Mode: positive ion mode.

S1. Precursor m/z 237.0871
73.011 100
90.977 94
94.065 63 C6H8N+
101.060 53 C5H9O2+
111.092 146
136.112 88
145.032 97
150.079 73 C8H10N2O+•
175.123 40
178.074 369 C9H10N2O2+•
179.077 39
192.102 59
213.923 50
220.097 40
221.128 127
222.064 484 C10H10N2O4+•
223.067 63
237.087 999 C11H13N2O4+ precursor
Interpretation: Tentative composition C11H13N2O4+. (p = 0.86). tR 2.2 min.

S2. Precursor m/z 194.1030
72.081 332 C4H10N+
74.060 372 C3H8NO+
75.044 110 C3H7O2+
82.065 120 C5H8N+
88.039 247 C3H6NO2+
94.065 119 C6H8N+
96.044 282 C5H6NO+
98.060 124 C5H8NO+
101.060 197 C5H9O2+
102.055 139 C4H8NO2+
116.071 134 C5H10NO2+
118.086 304 C5H12NO2+
130.087 333 C6H12NO2+
148.097 999 C6H14NO3+
149.071 339
166.995 128
176.092 240 C7H14NO4+
194.103 695 C7H16NO5+ precursor
Interpretation: Tentative composition C7H16NO5+. Likely class: Carboxylic acids and derivatives. (p = 0.60). tR 0.3 min.
Structure candidates for C7H15NO5 [M+H]+, most likely first: CC(O)C(NC(C)C(O)O)C(=O)O (0.22) | something else (0.78)

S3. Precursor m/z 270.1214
70.065 170 C4H8N+
84.960 119
122.060 108 C7H8NO+
152.071 129 C8H10NO2+
165.102 111 C9H13N2O+
175.087 185 C10H11N2O+
192.911 116
193.098 280 C10H13N2O2+
205.134 104 C12H17N2O+
211.108 158 C11H14N3Na+•
221.092 455
225.087 108 C11H12N3NaO+•
237.087 109
239.103 339 C12H14N3NaO+•
248.900 111
251.140 115
253.155 266
255.098 999 C12H14N3NaO2+•
Interpretation: Tentative composition C13H17N3NaO2+. Another ion of the same compound would help confirm this. (p = 0.67). tR 2.2 min.

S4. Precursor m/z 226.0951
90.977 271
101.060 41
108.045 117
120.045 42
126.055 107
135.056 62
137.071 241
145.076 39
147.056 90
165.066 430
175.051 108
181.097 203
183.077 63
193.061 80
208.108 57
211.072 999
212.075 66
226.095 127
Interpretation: By mass alone: 137.071 C7H9N2O+, 108.045 C6H6NO+. No confident formula. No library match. tR 1.2 min.

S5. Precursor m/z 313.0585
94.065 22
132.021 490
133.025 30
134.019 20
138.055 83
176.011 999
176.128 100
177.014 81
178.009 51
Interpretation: By mass alone: 138.055 C7H8NO2+. Formula candidates: C12H14N2O6P+ (score 0.20, explains 79%). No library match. tR 0.3 min.

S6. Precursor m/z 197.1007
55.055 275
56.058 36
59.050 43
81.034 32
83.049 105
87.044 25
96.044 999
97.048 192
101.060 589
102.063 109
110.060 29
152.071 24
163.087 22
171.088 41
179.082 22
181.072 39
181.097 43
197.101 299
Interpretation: Composition C10H14NO3+; not identified further. The selected precursor is its M+1 isotope peak. (p = 0.95). tR 0.4 min.

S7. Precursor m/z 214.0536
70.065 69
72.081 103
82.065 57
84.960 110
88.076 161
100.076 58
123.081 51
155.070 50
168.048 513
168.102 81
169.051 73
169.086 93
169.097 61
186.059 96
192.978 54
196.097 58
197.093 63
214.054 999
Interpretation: Mass differences fit CO to 186.059, CH2O2 to 168.048. Formula candidates: C9H12NO3S+ (score 0.89, explains 62%). Top candidate: [M+H]+ of C9H11NO3S. If C9H12NO3S+: peaks explained: 186.059 C8H12NO2S+, 168.048 C8H10NOS+, 155.070 C8H11O3+, 123.081 C8H11O+, 100.076 C5H10NO+, 82.065 C5H8N+, 70.065 C4H8N+. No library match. tR 1.7 min.

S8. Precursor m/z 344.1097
70.066 130 C4H8N+
89.060 367
116.071 192 C5H10NO2+
133.086 173
149.071 107 C8H9N2O+
167.082 228 C8H11N2O2+
179.082 134 C9H11N2O2+
205.061 196 C10H9N2O3+
221.092 103 C11H13N2O3+
235.072 123
237.088 202
249.087 192
253.082 106
255.098 139 C12H19N2S2+
265.082 168
283.093 522 C13H19N2OS2+
299.087 999
314.111 410
Interpretation: Tentative composition C14H22N3O3S2+. (p = 0.58). tR 2.1 min.
Structure candidates for C14H21N3O3S2 [M+H]+, most likely first: CC(Sc1ccc(S(=O)(=O)N2CCCCCC2)cn1)C(N)=O (0.21) | something else (0.79)

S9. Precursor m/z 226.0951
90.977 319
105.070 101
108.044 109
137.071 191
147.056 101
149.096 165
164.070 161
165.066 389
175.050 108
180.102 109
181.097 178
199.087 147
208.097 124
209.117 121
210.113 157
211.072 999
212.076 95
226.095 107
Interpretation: By mass alone: 149.096 C10H13O+, 137.071 C7H9N2O+, 108.044 C6H6NO+, 105.070 C8H9+. No confident formula. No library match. tR 2.5 min.

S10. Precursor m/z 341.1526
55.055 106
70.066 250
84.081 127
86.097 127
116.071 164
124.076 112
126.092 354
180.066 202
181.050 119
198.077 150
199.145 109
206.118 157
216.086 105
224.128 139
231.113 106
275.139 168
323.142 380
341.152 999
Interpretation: Mass differences fit H2O to 323.142. Formula candidates: C16H25N2O4S+ (score 0.80, explains 88%). Top candidate: [M+H]+ of C16H24N2O4S. If C16H25N2O4S+: peaks explained: 323.142 C16H23N2O3S+, 275.139 C15H19N2O3+, 231.113 C13H15N2O2+, 224.128 C12H18NO3+, 206.118 C12H16NO2+, 199.145 C10H19N2O2+, 198.077 C9H12NO4+, 181.050 C9H9O4+, 180.066 C9H10NO3+, 126.092 C7H12NO+, 124.076 C7H10NO+, 116.071 C5H10NO2+, 86.097 C5H12N+, 84.081 C5H10N+, 70.066 C4H8N+, 55.055 C4H7+. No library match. tR 2.5 min.

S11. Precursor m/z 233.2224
60.081 69 C3H10N+
72.081 258 C4H10N+
84.081 117 C5H10N+
86.097 47 C5H12N+
94.065 104 C6H8N+
95.069 51
104.107 98 C5H14NO+
114.128 568 C7H16N+
124.076 175
128.071 79
128.144 999 C8H18N+
129.147 90
173.202 85 C10H25N2+
174.149 210 C9H20NO2+
188.092 47
188.128 75
216.087 96
216.123 79
Interpretation: Tentative composition C12H29N2O2+. (p = 0.59). tR 0.2 min.

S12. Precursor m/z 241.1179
98.060 73 C5H8NO+
126.055 67 C6H8NO2+
155.034 54 C7H7O4+
156.995 51
163.087 297 C9H11N2O+
166.086 168 C9H12NO2+
175.005 81
175.050 300 C9H7N2O2+
179.071 52 C10H11O3+
183.029 80
191.082 927 C10H11N2O2+
192.086 76
207.077 999 C10H11N2O3+
208.080 84
218.995 96
223.145 60
224.092 59 C11H14NO4+
241.117 65 C11H17N2O4+ precursor
Interpretation: Tentative composition C11H17N2O4+. (p = 0.81). tR 0.9 min.

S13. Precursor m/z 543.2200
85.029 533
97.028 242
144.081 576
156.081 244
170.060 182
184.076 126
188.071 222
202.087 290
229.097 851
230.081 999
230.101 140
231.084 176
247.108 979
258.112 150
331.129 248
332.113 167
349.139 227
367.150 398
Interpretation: By mass alone: 156.081 C11H10N+, 144.081 C10H10N+, 97.028 C5H5O2+, 85.029 C4H5O2+. No confident formula. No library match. tR 0.5 min.

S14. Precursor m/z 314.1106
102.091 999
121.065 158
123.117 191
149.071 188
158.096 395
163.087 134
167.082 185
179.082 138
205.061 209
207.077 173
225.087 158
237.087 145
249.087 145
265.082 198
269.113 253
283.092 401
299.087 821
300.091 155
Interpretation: By mass alone: 167.082 C8H11N2O2+, 158.096 C11H12N+, 123.117 C9H15+, 121.065 C8H9O+, 102.091 C5H12NO+. No confident formula. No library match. tR 2.1 min.

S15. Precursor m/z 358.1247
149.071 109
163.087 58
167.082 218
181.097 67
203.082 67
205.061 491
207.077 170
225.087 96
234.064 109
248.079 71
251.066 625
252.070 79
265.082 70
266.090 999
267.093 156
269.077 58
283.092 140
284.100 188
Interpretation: Mass differences fit C2H5NO2 to 283.092. Formula candidates: C14H20N3O8+ (score 0.82, explains 91%). Top candidate: [M+H]+ of C14H19N3O8. If C14H20N3O8+: peaks explained: 283.092 C12H15N2O6+, 269.077 C11H13N2O6+, 265.082 C12H13N2O5+, 251.066 C11H11N2O5+, 225.087 C10H13N2O4+, 207.077 C10H11N2O3+, 205.061 C10H9N2O3+, 203.082 C11H11N2O2+, 181.097 C9H13N2O2+, 167.082 C8H11N2O2+, 163.087 C9H11N2O+, 149.071 C8H9N2O+. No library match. tR 2.5 min.

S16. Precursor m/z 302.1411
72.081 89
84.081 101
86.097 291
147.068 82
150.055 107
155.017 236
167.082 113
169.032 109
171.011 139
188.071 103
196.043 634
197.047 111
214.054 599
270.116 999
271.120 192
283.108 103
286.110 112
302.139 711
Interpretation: Mass differences fit CH4O to 270.116. By mass alone: 86.097 C5H12N+, 84.081 C5H10N+, 72.081 C4H10N+. Formula candidates: C14H24NO4S+ (score 0.08, explains 60%). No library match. tR 2.3 min.

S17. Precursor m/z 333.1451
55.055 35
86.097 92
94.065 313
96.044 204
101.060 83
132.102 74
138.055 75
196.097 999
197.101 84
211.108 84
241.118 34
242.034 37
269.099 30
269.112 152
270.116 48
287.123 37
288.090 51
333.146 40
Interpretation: By mass alone: 138.055 C7H8NO2+, 132.102 C6H14NO2+, 101.060 C5H9O2+, 96.044 C5H6NO+, 94.065 C6H8N+, 86.097 C5H12N+. Formula candidates: C17H21N2O5+ (score 0.22, explains 72%). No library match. tR 0.4 min.

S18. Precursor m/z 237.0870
55.935 73
73.011 64
86.097 96
90.977 669
101.042 193
137.108 89 C8H13N2+
142.050 65 C6H8NO3+
149.071 999 C8H9N2O+
150.074 70
163.087 75 C9H11N2O+
177.066 540 C9H9N2O2+
185.929 64
191.082 104 C10H11N2O2+
192.066 73 C10H10NO3+
192.102 116
202.087 94
213.923 227
220.097 77
Interpretation: Ion C11H13N2O4+, likely [M+H]+ of C11H12N2O4; structure open. (p = 0.78). tR 1.3 min.

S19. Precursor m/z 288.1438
55.055 47 C4H7+
81.034 71 C5H5O+
86.097 45 C5H12N+
90.977 43
100.076 66 C5H10NO+
101.060 61 C5H9O2+
116.071 45 C5H10NO2+
126.092 68 C7H12NO+
142.087 52 C7H12NO2+
144.102 107 C7H14NO2+
154.087 65 C8H12NO2+
208.883 45
226.894 43
242.139 105 C12H20NO4+
244.118 44 C11H18NO5+
252.123 70 C13H18NO4+
273.121 51 C12H19NO6+•
288.144 999 C13H22NO6+ precursor
Interpretation: Tentative composition C13H22NO6+. (p = 0.79). tR 0.6 min.

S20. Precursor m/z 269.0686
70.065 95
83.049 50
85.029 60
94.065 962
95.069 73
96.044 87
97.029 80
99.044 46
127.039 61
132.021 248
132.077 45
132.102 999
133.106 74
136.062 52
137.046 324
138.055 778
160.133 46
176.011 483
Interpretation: By mass alone: 138.055 C7H8NO2+, 137.046 C5H5N4O+, 127.039 C6H7O3+, 97.029 C5H5O2+, 96.044 C5H6NO+, 94.065 C6H8N+, 85.029 C4H5O2+, 83.049 C5H7O+, 70.065 C4H8N+. Formula candidates: C11H14N2O4P+ (score 0.43, explains 73%). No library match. tR 0.3 min.

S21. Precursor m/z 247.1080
70.065 186 C4H8N+
72.081 322 C4H10N+
84.081 203 C5H10N+
86.060 265 C4H8NO+
86.097 999
87.044 87 C4H7O2+
94.065 235 C6H8N+
110.060 713 C6H8NO+
112.076 157 C6H10NO+
114.055 87 C5H8NO2+
130.050 144 C5H8NO3+
130.087 131
133.061 98 C4H9N2O3+
138.055 300 C7H8NO2+
148.061 97
201.124 88
230.102 227
230.139 82
Interpretation: Tentative composition C13H15N2O3+. (p = 0.73). tR 0.3 min.

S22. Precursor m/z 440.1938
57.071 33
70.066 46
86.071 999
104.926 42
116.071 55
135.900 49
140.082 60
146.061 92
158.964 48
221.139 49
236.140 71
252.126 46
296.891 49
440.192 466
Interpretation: By mass alone: 140.082 C6H10N3O+, 116.071 C5H10NO2+, 86.071 C3H8N3+. Formula candidates: C22H26N5O5+ (score 0.08, explains 72%). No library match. tR 2.2 min.

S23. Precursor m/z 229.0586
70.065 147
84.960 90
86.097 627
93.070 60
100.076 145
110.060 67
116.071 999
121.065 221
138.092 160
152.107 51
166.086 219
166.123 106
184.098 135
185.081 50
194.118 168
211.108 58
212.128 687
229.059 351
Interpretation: Composition C10H10N2NaO3+; not identified further. Another ion of the same compound would help confirm this. tR 1.3 min.

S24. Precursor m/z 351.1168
70.065 41 C4H8N+
81.034 30 C5H5O+
84.081 51 C5H10N+
90.977 31
157.097 30 C7H13N2O2+
162.091 30 C10H12NO+
179.088 31
183.085 49
192.102 30 C11H14NO2+
230.103 33 C10H16NO5+
248.113 43 C10H18NO6+
249.085 243 C10H14N2NaO4+
250.088 44
257.742 28
289.116 86 C13H18N2NaO4+
293.110 35 C12H18N2NaO5+
307.091 67 C12H16N2NaO6+
351.117 999 C14H20N2NaO7+ precursor
Interpretation: Ion C14H20N2NaO7+, likely [M+Na]+ of C14H20N2O7; structure open. Another ion of the same compound would help confirm this. (p = 0.89). tR 2.2 min.

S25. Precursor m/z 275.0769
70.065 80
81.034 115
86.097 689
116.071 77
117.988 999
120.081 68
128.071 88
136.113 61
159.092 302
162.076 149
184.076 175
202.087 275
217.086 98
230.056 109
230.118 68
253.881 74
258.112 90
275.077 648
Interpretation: Mass differences fit CH3NO to 230.056. By mass alone: 128.071 C6H10NO2+, 120.081 C8H10N+, 116.071 C5H10NO2+, 81.034 C5H5O+, 70.065 C4H8N+. No confident formula. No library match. tR 2.1 min.

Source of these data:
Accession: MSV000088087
